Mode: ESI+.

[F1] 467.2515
STRONG (> 15 %): [362.2089,467.2550 [C20H36N4NaO7+ precursor]]
WEAK (≤ 15 %): [70.0685,86.0992,110.0719 [C5H8N3+],120.0810,130.0876 [C6H12NO2+],136.0765 [C8H10NO+],141.0969,155.1178,156.0811,175.1188 [C6H15N4O2+],190.0496,201.1239,203.1074,244.1279 [C8H19N3NaO4+],252.1770,277.1225,296.1602,318.2146 [C16H29N3NaO2+],363.2130,379.2726,380.2133,420.1761,423.2603 [C19H36N4NaO5+ loss of CO2],425.2495,449.2542,465.1921]
Interpretation: Ion formula probably C20H36N4NaO7+. Another ion of the same compound would help confirm this. tR 200 s.

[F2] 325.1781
STRONG (> 15 %): [207.1143 [C11H15N2O2+],225.1276 [C11H17N2O3+],325.1786 [C16H25N2O5+ precursor]]
WEAK (≤ 15 %): [70.0678,82.0680,84.0826 [C5H10N+],86.0973 [C5H12N+],101.0619 [C5H9O2+],110.0711,112.0537,116.0729 [C5H10NO2+],120.0816 [C8H10N+],124.0647,125.0715 [C6H9N2O+],126.0558 [C6H8NO2+],130.0860 [C6H12NO2+],136.0782 [C8H10NO+],147.1129 [C6H15N2O2+],153.1404 [C9H17N2+],159.0952,165.1020 [C9H13N2O+],166.0962,177.1358,180.0710,183.1589,189.1024 [C11H13N2O+],226.1301,307.1664 [C16H23N2O4+ loss of H2O]]
Interpretation: Ion formula probably C16H25N2O5+. This scan alone may not settle the call. tR 207 s.

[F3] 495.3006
STRONG (> 15 %): [466.2733 [C27H36N3O4+ loss of CH3N],495.3012 [C28H39N4O4+ precursor]]
WEAK (≤ 15 %): [84.0832 [C5H10N+],98.0984 [C6H12N+],100.0775 [C5H10NO+],112.1138 [C7H14N+],129.1406 [C7H17N2+],155.1199 [C8H15N2O+],169.1349 [C9H17N2O+],171.1511 [C9H19N2O+],212.1781 [C11H22N3O+],213.0928 [C14H13O2+],225.0934 [C15H13O2+],229.2040 [C11H25N4O+],253.0885 [C16H13O3+],271.0987,324.1630 [C20H22NO3+],350.1777 [C22H24NO3+],351.1814,368.1911,421.2148 [C25H29N2O4+ loss of C3H10N2],422.2200,452.2579 [C26H34N3O4+ loss of C2H5N],453.2625,467.2783,468.2772,478.2748 [C28H36N3O4+ loss of NH3],479.2779]
Interpretation: Likely formula C28H38N4O4 ([M+H]+, ion C28H39N4O4+). Likely class: Macrolactams. tR 210 s.
Structure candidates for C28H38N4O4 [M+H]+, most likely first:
  O=C1CC2NCCCNCCCCN(CCCN1)C(=O)CCc1ccc(O)c(c1)Oc1ccc2cc1 (in silico): 0.17
  something else: 0.83

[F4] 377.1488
STRONG (> 15 %): [172.0883 [C10H10N3+],243.0902,244.0931,377.1528 [C17H21N4O6+ precursor]]
WEAK (≤ 15 %): [84.0803 [C5H10N+],110.0730 [C5H8N3+],116.0730 [C5H10NO2+],120.0839,130.0658 [C9H8N+],136.0525 [C6H6N3O+],136.0776 [C8H10NO+],146.0611 [C9H8NO+],147.1173 [C11H15+],152.0719 [C8H10NO2+],156.0799,170.0825 [C8H12NO3+],171.0791 [C7H11N2O3+],173.0932,175.0853,185.0936 [C8H13N2O3+],200.0823 [C11H10N3O+],216.0768 [C11H10N3O2+],245.0975,270.1794,375.1632]
Interpretation: [M+H]+ of C17H20N4O6, probably Riboflavin, Cc1cc2nc3c(=O)[nH]c(=O)nc-3n(CC(O)C(O)C(O)CO)c2cc1C. Likely class: Pteridines and derivatives. tR 211 s.
Structure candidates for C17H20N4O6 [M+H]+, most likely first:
  Riboflavin, Cc1cc2nc3c(=O)[nH]c(=O)nc-3n(CC(O)C(O)C(O)CO)c2cc1C: 0.87
  something else: 0.13

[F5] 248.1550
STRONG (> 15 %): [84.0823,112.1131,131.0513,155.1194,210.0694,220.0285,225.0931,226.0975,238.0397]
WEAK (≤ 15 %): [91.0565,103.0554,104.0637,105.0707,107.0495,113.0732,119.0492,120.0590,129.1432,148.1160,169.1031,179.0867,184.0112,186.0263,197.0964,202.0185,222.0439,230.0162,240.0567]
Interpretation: Fragments with one fitting formula: 113.0732 C5H9N2O+, 112.1131 C7H14N+, 84.0823 C5H10N+. Commonly read as 84.0823 (lysine or pipecolate immonium), though other structures fit. No confident formula. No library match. tR 213 s.

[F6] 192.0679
STRONG (> 15 %): [128.0514 [C9H6N+ loss of CH2O2 + H2O],132.0463 [C8H6NO+ from *C1C(O)=Nc2ccccc21],146.0621 [C9H8NO+ loss of CH2O2]]
WEAK (≤ 15 %): [118.0663 [C8H8N+ loss of C2H2O3],129.0496,147.0653]
Interpretation: [M+H]+ of C10H9NO3, probably (2-oxo-2,3-dihydro-1H-indol-3-yl)acetic acid, O=C(O)CC1C(O)=Nc2ccccc21. Likely class: Indoles and derivatives. This scan alone may not settle the call. tR 213 s.
Structure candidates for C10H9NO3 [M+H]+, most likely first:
  (2-oxo-2,3-dihydro-1H-indol-3-yl)acetic acid, O=C(O)CC1C(O)=Nc2ccccc21: 0.80
  something else: 0.20

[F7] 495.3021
STRONG (> 15 %): [112.1143 [C7H14N+],155.1215,229.2061 [C11H25N4O+],265.0902,466.2693 [C27H36N3O4+ loss of CH3N],493.2863,495.3029 [C28H39N4O4+ precursor]]
WEAK (≤ 15 %): [84.0826 [C5H10N+],86.0987 [C5H12N+],110.0732 [C5H8N3+],120.0816 [C8H10N+],129.1398 [C7H17N2+],136.0772 [C8H10NO+],169.0992 [C8H13N2O2+],171.1521 [C9H19N2O+],184.0755,195.0874 [C8H11N4O2+],225.0940 [C15H13O2+],251.0793 [C10H11N4O4+],266.0921,267.0908,301.0759,393.2224 [C24H29N2O3+],419.2060,421.2136 [C25H29N2O4+ loss of C3H10N2],450.2461 [C26H32N3O4+ loss of C2H7N],464.2624 [C27H34N3O4+ loss of CH5N],467.2780]
Interpretation: Likely formula C28H38N4O4 ([M+H]+, ion C28H39N4O4+). This scan alone may not settle the call. tR 218 s.
Structure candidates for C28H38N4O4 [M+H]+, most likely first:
  O=C1CC2NCCCNCCCCN(CCCN1)C(=O)CCc1ccc(O)c(c1)Oc1ccc2cc1 (in silico): 0.11
  O=C1CC2NCCCNCCCCN(CCCN1)C(=O)C(Cc1ccc(O)cc1)c1cc2ccc1O (in silico): 0.03
  something else: 0.86

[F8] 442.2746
STRONG (> 15 %): [205.1355 [C12H17N2O+],206.1200 [C12H16NO2+],207.1228,442.2745 [C25H36N3O4+ precursor]]
WEAK (≤ 15 %): [84.0809 [C5H10N+],86.0989 [C5H12N+],107.0512 [C7H7O+],129.1038 [C6H13N2O+],136.0793,149.0602 [C9H9O2+],213.1233 [C10H17N2O3+],276.2104 [C16H26N3O+],277.1931 [C16H25N2O2+],294.2207,425.2489 [C25H33N2O4+ loss of NH3],440.2544]
Interpretation: Likely formula C25H35N3O4 ([M+H]+, ion C25H36N3O4+). Likely class: Phenols. tR 222 s.
Structure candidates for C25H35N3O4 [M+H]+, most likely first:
  NCCCCN(CCCNC(=O)CCc1ccc(O)cc1)C(=O)CCc1ccc(O)cc1 (in silico): 0.11
  O=C(CCc1ccc(O)cc1)NCCCCNCCCNC(=O)CCc1ccc(O)cc1 (in silico): 0.05
  something else: 0.84

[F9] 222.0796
STRONG (> 15 %): [144.0474 [C6H10NOS+ loss of C2H6O3],162.0576 [C6H12NO2S+ loss of C2H4O2]]
WEAK (≤ 15 %): [116.0529 [C5H10NS+],134.0623 [C8H8NO+ loss of H8O3S],148.0429 [C5H10NO2S+ loss of C3H6O2],163.0618]
Interpretation: Likely formula C8H15NO4S ([M+H]+, ion C8H16NO4S+). tR 227 s.

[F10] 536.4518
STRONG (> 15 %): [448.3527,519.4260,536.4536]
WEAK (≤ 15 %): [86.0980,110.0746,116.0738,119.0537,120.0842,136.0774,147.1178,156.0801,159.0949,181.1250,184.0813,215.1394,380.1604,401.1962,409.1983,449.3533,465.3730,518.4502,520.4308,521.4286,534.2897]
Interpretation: Mass differences fit NH3 to 519.4260. Fragments with one fitting formula: 86.0980 C5H12N+. Commonly read as 86.0980 (leucine or isoleucine immonium), though other structures fit. No confident formula. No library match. tR 250 s.

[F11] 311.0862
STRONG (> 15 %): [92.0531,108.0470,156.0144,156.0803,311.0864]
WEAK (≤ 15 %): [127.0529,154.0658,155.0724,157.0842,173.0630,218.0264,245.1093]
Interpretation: Candidate ion formulas, none certain: C17H15N2O2S+ 0.53. If right, neutral C17H14N2O2S, [M+H]+. If C17H15N2O2S+: fragments: 245.1093 C17H13N2+, 156.0803 C11H10N+, 156.0144 C6H6NO2S+, 154.0658 C11H8N+, 127.0529 C5H7N2O2+. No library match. tR 266 s.

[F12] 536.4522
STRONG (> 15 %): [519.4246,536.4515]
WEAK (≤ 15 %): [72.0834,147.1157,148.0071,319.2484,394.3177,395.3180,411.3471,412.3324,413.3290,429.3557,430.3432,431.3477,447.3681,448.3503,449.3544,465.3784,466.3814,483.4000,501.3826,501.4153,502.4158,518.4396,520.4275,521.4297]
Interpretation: Mass differences fit NH3 to 519.4246, H2O to 518.4396, H2O + NH3 to 501.4153. No confident formula. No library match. tR 268 s.

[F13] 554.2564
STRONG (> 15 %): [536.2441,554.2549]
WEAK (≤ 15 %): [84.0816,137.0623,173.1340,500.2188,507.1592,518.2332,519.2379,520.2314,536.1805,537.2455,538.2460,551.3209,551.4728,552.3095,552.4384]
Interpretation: Mass differences fit H2O to 536.2441, 2 H2O to 518.2332. No confident formula. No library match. tR 270 s.

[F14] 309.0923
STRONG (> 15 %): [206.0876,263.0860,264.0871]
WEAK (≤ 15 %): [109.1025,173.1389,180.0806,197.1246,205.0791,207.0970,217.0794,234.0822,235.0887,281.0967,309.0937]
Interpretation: Mass differences fit CO to 281.0967, CH2O2 to 263.0860. No confident formula. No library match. tR 278 s.

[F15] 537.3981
STRONG (> 15 %): [147.1172 [C11H15+],337.2581 [C17H37O6+],483.3659 [C30H47N2O3+ loss of 3 H2O],501.3752 [C30H49N2O4+ loss of 2 H2O],502.3821,519.3877 [C30H51N2O5+ loss of H2O],537.3981 [C30H53N2O6+ precursor]]
WEAK (≤ 15 %): [84.0839,128.0719 [C6H10NO2+],129.1041 [C6H13N2O+],130.0909,133.1036 [C10H13+],148.0625 [C5H10NO4+],171.1187 [C13H15+],175.1475 [C13H19+],211.1536,213.1686,229.1609 [C16H21O+],319.2468 [C17H35O5+],338.2654,393.1504,411.1616,437.1398,455.1485,484.3656 [C27H50NO6+ loss of C3H3N],520.3907,535.3405,535.4101]
Interpretation: [M+H]+ of C30H52N2O6; best candidate, uncertain: Lys-CA, CC(CCC(=O)NC(CCCCN)C(=O)O)C1CCC2C3C(O)CC4CC(O)CCC4(C)C3CC(O)C12C. Likely class: Steroids and steroid derivatives. tR 287 s.
Structure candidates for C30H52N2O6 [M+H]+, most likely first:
  Lys-CA, CC(CCC(=O)NC(CCCCN)C(=O)O)C1CCC2C3C(O)CC4CC(O)CCC4(C)C3CC(O)C12C: 0.54
  something else: 0.46

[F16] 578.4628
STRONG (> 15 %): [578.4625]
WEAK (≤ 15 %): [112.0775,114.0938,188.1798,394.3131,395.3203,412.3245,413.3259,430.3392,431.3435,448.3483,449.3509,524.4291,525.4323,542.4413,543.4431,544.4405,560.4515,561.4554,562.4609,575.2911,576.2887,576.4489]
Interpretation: Mass differences fit H2O to 560.4515, 2 H2O to 542.4413, 3 H2O to 524.4291. No confident formula. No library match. tR 289 s.

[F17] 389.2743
STRONG (> 15 %): [159.1196 [C12H15+],199.1515 [C15H19+],213.1669 [C16H21+],239.1829 [C18H23+],254.2071,371.2635 [C24H35O3+ loss of H2O],372.2666]
WEAK (≤ 15 %): [105.0720 [C8H9+],107.0876 [C8H11+],119.0878 [C9H11+],131.0878 [C10H11+],133.1038 [C10H13+],135.1185 [C10H15+],145.1035 [C11H13+],147.1199,155.0738,157.1043,171.1195 [C13H15+],173.1345 [C13H17+],185.1344 [C14H17+],197.1346 [C15H17+],225.1681 [C17H21+],227.1829 [C17H23+],255.2129,261.1510 [C16H21O3+],263.1666 [C16H23O3+],289.1854,353.2508 [C24H33O2+ loss of 2 H2O]]
Interpretation: Likely formula C24H40O6 ([M+H-2H2O]+, ion C24H37O4+). Likely class: Steroids and steroid derivatives. This scan alone may not settle the call. tR 300 s.
Structure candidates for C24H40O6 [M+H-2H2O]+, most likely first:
  alpha-Phocaecholic acid, CC(CC(O)C(=O)O)C1CCC2C3C(O)CC4CC(O)CCC4(C)C3CC(O)C12C: 0.18
  CC(CCC(=O)OO)C1CCC2C3C(O)CC4CC(O)CCC4(C)C3CC(O)C12C: 0.07
  something else: 0.75

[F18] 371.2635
STRONG (> 15 %): [105.0720 [C8H9+],107.0885,109.1040,119.0880 [C9H11+],121.1036 [C9H13+],131.0879 [C10H11+],133.1041,145.1035 [C11H13+],147.1198 [C11H15+],157.1029 [C12H13+],159.1203,161.1358,171.1191 [C13H15+],173.1356 [C13H17+],185.1363,187.1499 [C14H19+],199.1512 [C15H19+],213.1665 [C16H21+],239.1848,254.2069,261.1529 [C16H21O3+],355.2662,369.2303,371.2633 [C24H35O3+ precursor]]
WEAK (≤ 15 %): [135.1190 [C10H15+],143.0883 [C11H11+],227.1819 [C17H23+],277.1885]
Interpretation: Likely formula C24H38O5 ([M+H-2H2O]+, ion C24H35O3+). Likely class: Steroids and steroid derivatives. tR 300 s.

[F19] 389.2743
STRONG (> 15 %): [145.1038 [C11H13+],147.1187 [C11H15+],159.1202,171.1199 [C13H15+],199.1514 [C15H19+],213.1678 [C16H21+],254.2059,371.2638 [C24H35O3+ loss of H2O],372.2671]
WEAK (≤ 15 %): [105.0718 [C8H9+],107.0878 [C8H11+],109.1041,119.0877 [C9H11+],133.1029 [C10H13+],135.1195 [C10H15+],157.1045,161.1346 [C12H17+],173.1353 [C13H17+],185.1365,211.1526,227.1837 [C17H23+],239.1818 [C18H23+],255.2123 [C19H27+],261.1537,263.1684 [C16H23O3+],289.1826 [C18H25O3+],353.2535 [C24H33O2+ loss of 2 H2O],355.2685]
Interpretation: Likely formula C24H40O6 ([M+H-2H2O]+, ion C24H37O4+). Likely class: Steroids and steroid derivatives. This scan alone may not settle the call. tR 302 s.
Structure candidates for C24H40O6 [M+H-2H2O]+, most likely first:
  alpha-Phocaecholic acid, CC(CC(O)C(=O)O)C1CCC2C3C(O)CC4CC(O)CCC4(C)C3CC(O)C12C: 0.18
  CC(CCC(=O)OO)C1CCC2C3C(O)CC4CC(O)CCC4(C)C3CC(O)C12C: 0.07
  something else: 0.75

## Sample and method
Source: Mus musculus
MS platform: maXis
Preparation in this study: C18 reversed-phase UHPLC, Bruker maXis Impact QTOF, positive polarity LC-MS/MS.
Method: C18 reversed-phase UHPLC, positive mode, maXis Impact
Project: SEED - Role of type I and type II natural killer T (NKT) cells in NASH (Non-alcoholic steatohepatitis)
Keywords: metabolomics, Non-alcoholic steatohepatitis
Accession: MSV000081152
